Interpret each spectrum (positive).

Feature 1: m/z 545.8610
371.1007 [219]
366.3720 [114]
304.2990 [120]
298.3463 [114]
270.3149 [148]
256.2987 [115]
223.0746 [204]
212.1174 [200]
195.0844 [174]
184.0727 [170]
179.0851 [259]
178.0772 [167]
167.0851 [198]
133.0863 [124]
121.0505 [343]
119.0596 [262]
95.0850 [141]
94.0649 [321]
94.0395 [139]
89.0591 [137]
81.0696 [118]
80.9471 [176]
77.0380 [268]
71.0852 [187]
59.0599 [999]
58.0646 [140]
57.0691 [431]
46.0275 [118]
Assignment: Small ions: 94.0649 C6H8N+, 81.0696 C6H9+, 71.0852 C5H11+. Retention 1185 s.

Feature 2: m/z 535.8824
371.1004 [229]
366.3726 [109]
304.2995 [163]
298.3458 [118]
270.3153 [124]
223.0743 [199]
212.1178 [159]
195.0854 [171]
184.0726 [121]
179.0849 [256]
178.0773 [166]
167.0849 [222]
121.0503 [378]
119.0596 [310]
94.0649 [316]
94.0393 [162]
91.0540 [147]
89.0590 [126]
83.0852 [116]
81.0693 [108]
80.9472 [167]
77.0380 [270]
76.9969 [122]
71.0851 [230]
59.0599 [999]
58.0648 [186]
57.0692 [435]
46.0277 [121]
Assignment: Small ions: 94.0649 C6H8N+, 91.0540 C7H7+, 83.0852 C6H11+, 71.0851 C5H11+, 58.0648 C3H8N+. Retention 1189 s.

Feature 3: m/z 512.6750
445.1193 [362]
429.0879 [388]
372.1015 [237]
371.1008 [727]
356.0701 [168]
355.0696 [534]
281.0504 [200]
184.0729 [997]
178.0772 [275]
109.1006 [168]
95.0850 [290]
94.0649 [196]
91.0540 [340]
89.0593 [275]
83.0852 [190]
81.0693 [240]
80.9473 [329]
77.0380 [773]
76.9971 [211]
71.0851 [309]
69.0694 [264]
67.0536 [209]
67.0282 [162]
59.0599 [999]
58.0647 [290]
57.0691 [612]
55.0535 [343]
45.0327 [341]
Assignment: Small ions: 94.0649 C6H8N+, 91.0540 C7H7+, 83.0852 C6H11+, 71.0851 C5H11+. Commonly read as 91.0540 (benzyl or tropylium), though other structures fit. Retention 1187 s.

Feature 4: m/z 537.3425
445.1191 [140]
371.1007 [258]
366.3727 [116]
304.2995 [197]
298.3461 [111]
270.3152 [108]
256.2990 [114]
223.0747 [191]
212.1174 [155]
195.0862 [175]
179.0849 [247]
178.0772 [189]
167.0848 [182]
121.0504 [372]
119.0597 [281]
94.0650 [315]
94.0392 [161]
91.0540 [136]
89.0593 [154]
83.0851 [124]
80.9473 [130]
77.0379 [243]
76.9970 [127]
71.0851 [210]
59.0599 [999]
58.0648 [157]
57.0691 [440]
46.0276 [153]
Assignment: Small ions: 94.0650 C6H8N+, 91.0540 C7H7+, 83.0851 C6H11+, 71.0851 C5H11+, 58.0648 C3H8N+. Retention 1191 s.

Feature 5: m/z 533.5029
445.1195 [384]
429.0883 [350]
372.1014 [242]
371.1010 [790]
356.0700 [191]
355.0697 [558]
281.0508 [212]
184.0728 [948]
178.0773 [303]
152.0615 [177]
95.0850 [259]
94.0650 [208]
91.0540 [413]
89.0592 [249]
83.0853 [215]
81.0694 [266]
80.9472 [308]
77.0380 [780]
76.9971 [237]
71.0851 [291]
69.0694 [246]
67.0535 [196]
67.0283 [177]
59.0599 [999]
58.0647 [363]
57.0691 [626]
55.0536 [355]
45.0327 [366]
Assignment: Small ions: 94.0650 C6H8N+, 91.0540 C7H7+, 83.0853 C6H11+, 71.0851 C5H11+, 58.0647 C3H8N+. Commonly read as 91.0540 (benzyl or tropylium), though other structures fit. Retention 1189 s.

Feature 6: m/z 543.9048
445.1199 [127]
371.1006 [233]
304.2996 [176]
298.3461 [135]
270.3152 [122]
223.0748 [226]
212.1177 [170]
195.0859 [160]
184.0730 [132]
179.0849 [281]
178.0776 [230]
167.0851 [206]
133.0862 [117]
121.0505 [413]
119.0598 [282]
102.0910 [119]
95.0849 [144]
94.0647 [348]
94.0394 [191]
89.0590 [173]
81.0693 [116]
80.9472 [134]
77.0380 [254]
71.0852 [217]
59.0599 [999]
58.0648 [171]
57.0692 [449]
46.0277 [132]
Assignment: Small ions: 102.0910 C5H12NO+, 71.0852 C5H11+, 58.0648 C3H8N+. Retention 1188 s.

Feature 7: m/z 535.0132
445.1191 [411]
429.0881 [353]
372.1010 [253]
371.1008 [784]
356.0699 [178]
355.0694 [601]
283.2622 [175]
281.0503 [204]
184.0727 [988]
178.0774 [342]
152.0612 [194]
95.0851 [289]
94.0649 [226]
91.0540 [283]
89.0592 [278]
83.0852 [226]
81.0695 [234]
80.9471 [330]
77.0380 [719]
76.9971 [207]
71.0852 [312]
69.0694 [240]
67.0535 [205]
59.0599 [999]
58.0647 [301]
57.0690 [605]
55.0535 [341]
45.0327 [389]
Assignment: Small ions: 94.0649 C6H8N+, 91.0540 C7H7+, 83.0852 C6H11+, 81.0695 C6H9+, 71.0852 C5H11+, 58.0647 C3H8N+. Commonly read as 91.0540 (benzyl or tropylium), though other structures fit. Retention 1185 s.

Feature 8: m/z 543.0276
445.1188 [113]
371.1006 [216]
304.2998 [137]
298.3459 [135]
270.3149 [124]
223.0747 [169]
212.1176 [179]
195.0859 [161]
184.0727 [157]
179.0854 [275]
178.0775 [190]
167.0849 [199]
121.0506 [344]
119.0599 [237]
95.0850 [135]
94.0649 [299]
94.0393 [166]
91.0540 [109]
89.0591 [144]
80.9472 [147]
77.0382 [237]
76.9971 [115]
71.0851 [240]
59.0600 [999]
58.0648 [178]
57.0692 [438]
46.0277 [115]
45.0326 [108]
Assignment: Small ions: 94.0649 C6H8N+, 91.0540 C7H7+, 77.0382 C6H5+, 71.0851 C5H11+, 59.0600 C2H7N2+, 58.0648 C3H8N+. Retention 1186 s.

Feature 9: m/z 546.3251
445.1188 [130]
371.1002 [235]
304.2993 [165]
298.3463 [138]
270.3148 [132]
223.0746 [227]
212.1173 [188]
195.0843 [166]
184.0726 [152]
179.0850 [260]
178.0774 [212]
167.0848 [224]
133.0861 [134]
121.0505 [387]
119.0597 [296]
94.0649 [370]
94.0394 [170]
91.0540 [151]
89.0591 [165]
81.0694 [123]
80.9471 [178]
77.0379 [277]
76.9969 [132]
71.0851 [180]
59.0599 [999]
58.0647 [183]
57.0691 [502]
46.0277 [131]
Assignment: Small ions: 94.0649 C6H8N+, 91.0540 C7H7+. Commonly read as 91.0540 (benzyl or tropylium), though other structures fit. Retention 1189 s.

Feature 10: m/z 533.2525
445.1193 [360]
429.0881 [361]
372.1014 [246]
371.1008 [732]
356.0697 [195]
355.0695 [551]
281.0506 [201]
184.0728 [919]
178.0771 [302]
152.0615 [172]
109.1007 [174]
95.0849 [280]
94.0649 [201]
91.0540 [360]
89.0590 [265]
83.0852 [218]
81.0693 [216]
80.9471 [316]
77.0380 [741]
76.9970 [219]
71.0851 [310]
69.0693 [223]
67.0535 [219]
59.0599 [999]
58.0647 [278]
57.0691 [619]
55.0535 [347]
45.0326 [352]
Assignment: Small ions: 94.0649 C6H8N+, 91.0540 C7H7+, 83.0852 C6H11+, 71.0851 C5H11+, 58.0647 C3H8N+. Commonly read as 91.0540 (benzyl or tropylium), though other structures fit. Retention 1188 s.

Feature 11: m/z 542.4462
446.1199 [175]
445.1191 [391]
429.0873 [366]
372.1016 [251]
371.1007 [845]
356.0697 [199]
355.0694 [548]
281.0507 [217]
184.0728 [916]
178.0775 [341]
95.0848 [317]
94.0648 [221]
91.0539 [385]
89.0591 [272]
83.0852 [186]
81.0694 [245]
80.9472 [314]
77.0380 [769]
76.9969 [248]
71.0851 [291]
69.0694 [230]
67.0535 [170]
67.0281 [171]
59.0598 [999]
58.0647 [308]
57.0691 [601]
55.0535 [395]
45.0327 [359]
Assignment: Small ions: 94.0648 C6H8N+, 91.0539 C7H7+, 83.0852 C6H11+, 71.0851 C5H11+, 58.0647 C3H8N+. Commonly read as 91.0539 (benzyl or tropylium), though other structures fit. Retention 1190 s.

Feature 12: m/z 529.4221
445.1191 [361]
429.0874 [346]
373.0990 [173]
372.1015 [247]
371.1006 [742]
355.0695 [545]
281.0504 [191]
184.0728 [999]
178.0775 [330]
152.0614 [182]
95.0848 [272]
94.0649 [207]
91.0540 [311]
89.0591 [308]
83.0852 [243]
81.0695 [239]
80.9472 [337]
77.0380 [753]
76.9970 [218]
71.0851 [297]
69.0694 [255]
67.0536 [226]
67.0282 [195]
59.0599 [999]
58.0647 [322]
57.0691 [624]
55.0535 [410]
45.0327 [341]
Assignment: Small ions: 94.0649 C6H8N+, 91.0540 C7H7+, 83.0852 C6H11+, 81.0695 C6H9+. Commonly read as 91.0540 (benzyl or tropylium), though other structures fit. Retention 1186 s.

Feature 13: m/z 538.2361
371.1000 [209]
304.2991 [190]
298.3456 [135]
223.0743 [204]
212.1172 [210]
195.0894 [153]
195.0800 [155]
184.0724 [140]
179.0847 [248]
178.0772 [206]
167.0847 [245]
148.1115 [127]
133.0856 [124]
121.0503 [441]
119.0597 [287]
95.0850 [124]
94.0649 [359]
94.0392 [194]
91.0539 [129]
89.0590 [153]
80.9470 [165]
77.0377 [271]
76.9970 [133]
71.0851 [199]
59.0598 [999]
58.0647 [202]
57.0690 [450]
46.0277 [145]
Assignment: Small ions: 94.0649 C6H8N+, 91.0539 C7H7+, 58.0647 C3H8N+. Retention 1190 s.

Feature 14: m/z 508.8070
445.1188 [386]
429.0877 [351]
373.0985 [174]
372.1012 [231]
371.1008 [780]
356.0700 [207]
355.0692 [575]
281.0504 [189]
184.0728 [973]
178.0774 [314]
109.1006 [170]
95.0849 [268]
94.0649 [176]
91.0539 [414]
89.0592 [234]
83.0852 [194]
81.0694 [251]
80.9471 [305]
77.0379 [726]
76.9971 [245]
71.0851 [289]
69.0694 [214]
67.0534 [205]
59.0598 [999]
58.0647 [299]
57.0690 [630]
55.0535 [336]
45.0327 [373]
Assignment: Small ions: 94.0649 C6H8N+, 91.0539 C7H7+, 83.0852 C6H11+, 71.0851 C5H11+, 58.0647 C3H8N+. Commonly read as 91.0539 (benzyl or tropylium), though other structures fit. Retention 1190 s.

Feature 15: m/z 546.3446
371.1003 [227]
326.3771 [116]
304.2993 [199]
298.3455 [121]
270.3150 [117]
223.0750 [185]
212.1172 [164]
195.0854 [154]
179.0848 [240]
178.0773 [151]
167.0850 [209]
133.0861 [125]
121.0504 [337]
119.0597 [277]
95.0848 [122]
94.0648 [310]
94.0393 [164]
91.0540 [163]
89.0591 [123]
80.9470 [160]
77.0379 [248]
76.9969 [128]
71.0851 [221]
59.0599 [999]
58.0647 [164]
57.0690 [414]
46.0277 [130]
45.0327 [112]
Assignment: Small ions: 94.0648 C6H8N+, 91.0540 C7H7+, 58.0647 C3H8N+. Commonly read as 91.0540 (benzyl or tropylium), though other structures fit. Retention 1192 s.

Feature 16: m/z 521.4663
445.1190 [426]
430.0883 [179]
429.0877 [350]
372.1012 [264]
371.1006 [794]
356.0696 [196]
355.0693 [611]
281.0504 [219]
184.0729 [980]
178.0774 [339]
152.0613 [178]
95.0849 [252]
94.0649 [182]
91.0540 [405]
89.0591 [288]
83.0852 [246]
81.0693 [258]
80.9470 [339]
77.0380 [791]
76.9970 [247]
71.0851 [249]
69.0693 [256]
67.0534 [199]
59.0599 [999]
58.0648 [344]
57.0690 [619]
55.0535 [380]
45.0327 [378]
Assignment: Small ions: 94.0649 C6H8N+, 91.0540 C7H7+, 83.0852 C6H11+, 71.0851 C5H11+, 58.0648 C3H8N+. Commonly read as 91.0540 (benzyl or tropylium), though other structures fit. Retention 1191 s.

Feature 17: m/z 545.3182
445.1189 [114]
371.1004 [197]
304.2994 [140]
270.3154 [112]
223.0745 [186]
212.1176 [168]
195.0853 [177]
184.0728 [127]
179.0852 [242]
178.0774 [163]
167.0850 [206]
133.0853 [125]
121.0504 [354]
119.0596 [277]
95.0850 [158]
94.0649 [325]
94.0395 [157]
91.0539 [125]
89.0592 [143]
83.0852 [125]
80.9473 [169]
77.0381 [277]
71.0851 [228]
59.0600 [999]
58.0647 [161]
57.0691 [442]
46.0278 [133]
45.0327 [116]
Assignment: Small ions: 94.0649 C6H8N+, 91.0539 C7H7+, 83.0852 C6H11+, 71.0851 C5H11+, 59.0600 C2H7N2+. Retention 1187 s.

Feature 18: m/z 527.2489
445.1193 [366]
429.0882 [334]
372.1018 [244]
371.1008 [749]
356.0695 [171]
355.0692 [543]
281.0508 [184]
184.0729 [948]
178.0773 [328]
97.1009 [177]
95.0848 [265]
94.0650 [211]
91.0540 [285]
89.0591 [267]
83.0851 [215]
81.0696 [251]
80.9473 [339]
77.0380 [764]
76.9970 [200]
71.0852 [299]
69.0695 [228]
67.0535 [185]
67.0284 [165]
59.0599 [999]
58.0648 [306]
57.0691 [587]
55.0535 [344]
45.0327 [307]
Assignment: Small ions: 97.1009 C7H13+, 94.0650 C6H8N+, 91.0540 C7H7+, 81.0696 C6H9+, 71.0852 C5H11+, 69.0695 C5H9+, 58.0648 C3H8N+. Commonly read as 91.0540 (benzyl or tropylium), though other structures fit. Retention 1184 s.

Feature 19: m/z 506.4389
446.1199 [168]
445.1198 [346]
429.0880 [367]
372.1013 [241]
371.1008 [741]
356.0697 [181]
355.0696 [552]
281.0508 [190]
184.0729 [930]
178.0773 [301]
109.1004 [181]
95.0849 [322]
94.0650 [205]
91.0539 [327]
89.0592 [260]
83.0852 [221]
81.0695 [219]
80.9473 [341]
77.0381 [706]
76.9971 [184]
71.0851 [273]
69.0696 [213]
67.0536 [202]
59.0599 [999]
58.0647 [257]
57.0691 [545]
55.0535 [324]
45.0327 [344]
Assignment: Small ions: 94.0650 C6H8N+, 91.0539 C7H7+, 83.0852 C6H11+, 81.0695 C6H9+, 69.0696 C5H9+, 58.0647 C3H8N+. Commonly read as 91.0539 (benzyl or tropylium), though other structures fit. Retention 1186 s.

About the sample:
Source given for the study: Water
Method: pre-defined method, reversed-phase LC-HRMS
Material: river water passive sampler extract
Tags: Network
